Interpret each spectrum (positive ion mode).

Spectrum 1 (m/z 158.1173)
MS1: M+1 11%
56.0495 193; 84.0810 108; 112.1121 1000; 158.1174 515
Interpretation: Ion C8H16NO2+, likely [M+H]+ of C8H15NO2; structure open. Elutes at 717 s. Collision energy 50.
Annotated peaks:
m/z 158.1174 C8H16NO2+ precursor
m/z 112.1121 C7H14N+ (CH2O2 lost)
m/z 84.0810 C5H10N+ (C3H6O2 lost)
m/z 56.0495 C3H6N+ (C5H10O2 lost)

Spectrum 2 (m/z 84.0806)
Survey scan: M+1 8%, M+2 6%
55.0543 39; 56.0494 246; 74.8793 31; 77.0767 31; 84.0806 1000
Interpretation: Ion C5H10N+, likely [M+H]+ of C5H9N; structure open. Elutes at 717 s. Collision energy 50.
Chance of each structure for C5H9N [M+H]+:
Pentanenitrile, CCCCC#N, p=0.16
2-Methylbutyronitrile, CCC(C)C#N, p=0.09
2-methyl-1-azabicyclo[1.1.1]pentane, CC1C2CN1C2, p=0.05
something else, p=0.70
Annotated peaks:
m/z 84.0806 C5H10N+ precursor
m/z 56.0494 C3H6N+ (C2H4 lost)
m/z 55.0543 C4H7+ (CH3N lost)

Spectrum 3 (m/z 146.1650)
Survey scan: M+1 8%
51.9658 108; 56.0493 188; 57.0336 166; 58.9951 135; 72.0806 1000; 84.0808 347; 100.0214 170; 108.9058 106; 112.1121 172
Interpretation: Tentatively spermidine, NCCCCNCCCN (C7H19N3, [M+H]+). Elutes at 718 s. Collision energy 50.

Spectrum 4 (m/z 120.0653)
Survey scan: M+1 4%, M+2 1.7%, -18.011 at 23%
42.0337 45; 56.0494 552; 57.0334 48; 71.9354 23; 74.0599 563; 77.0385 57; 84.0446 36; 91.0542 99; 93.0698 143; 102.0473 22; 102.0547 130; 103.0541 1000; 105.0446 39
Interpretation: Ion formula C4H10NO3+; adduct and structure open. Elutes at 718 s. Collision energy 50.
Annotated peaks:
m/z 102.0547 C4H8NO2+ (H2O lost)
m/z 74.0599 C3H8NO+ (CH2O2 lost)
m/z 57.0334 C3H5O+ (CH5NO2 lost)
m/z 56.0494 C3H6N+ (CH2O2 + H2O lost)
m/z 42.0337 C2H4N+ (C2H6O3 lost)

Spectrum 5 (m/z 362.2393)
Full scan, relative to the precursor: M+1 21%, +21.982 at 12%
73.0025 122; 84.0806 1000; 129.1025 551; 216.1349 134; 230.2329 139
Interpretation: Ion formula probably C15H32N5O5+. Elutes at 719 s. Collision energy 50.
Chance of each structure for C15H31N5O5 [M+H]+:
Lys-Lys-Ser, NCCCCC(N)C(=O)NC(CCCCN)C(=O)NC(CO)C(=O)O, p=0.31
lysylseryllysine, NCCCCC(N)C(=O)NC(CO)C(=O)NC(CCCCN)C(=O)O, p=0.12
seryllysyllysine, NCCCCC(NC(=O)C(CCCCN)NC(=O)C(N)CO)C(=O)O, p=0.06
something else, p=0.51
Annotated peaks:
m/z 230.2329 C11H28N5+ (C4H4O5 lost)
m/z 216.1349 C9H18N3O3+ (C6H14N2O2 lost)
m/z 129.1025 C6H13N2O+
m/z 84.0806 C5H10N+

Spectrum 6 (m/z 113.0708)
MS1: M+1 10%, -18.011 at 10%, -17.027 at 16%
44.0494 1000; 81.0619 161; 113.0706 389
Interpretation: Ion formula C5H9N2O+; adduct and structure open. A better scan would help confirm this. Elutes at 719 s. Collision energy 50.
Annotated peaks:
m/z 113.0706 C5H9N2O+ precursor
m/z 44.0494 C2H6N+ (C3H3NO lost)

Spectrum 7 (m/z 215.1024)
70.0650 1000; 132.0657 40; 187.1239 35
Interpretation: Ion C9H15N2O4+, likely [M+H]+ of C9H14N2O4; structure open. Likely class: Carboxylic acids and derivatives. The spectrum may be mixed. Elutes at 719 s. Collision energy 50.
Annotated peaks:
m/z 70.0650 C4H8N+ (C5H7NO4 lost)

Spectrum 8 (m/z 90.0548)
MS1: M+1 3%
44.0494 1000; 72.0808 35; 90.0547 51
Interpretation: Tentatively Alanine, CC(N)C(=O)O (C3H7NO2, [M+H]+). Likely class: Carboxylic acids and derivatives. Elutes at 719 s. Collision energy 50.
Chance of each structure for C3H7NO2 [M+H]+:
Alanine, CC(N)C(=O)O, p=0.51
Sarcosine, CNCC(=O)O, p=0.13
something else, p=0.36
Annotated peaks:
m/z 90.0547 C3H8NO2+ precursor
m/z 44.0494 C2H6N+ (CH2O2 lost)

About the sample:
Instrument: Thermo Orbitrap Exploris 240
Run type: blank
This injection: material: Bacterial cells
Dataset: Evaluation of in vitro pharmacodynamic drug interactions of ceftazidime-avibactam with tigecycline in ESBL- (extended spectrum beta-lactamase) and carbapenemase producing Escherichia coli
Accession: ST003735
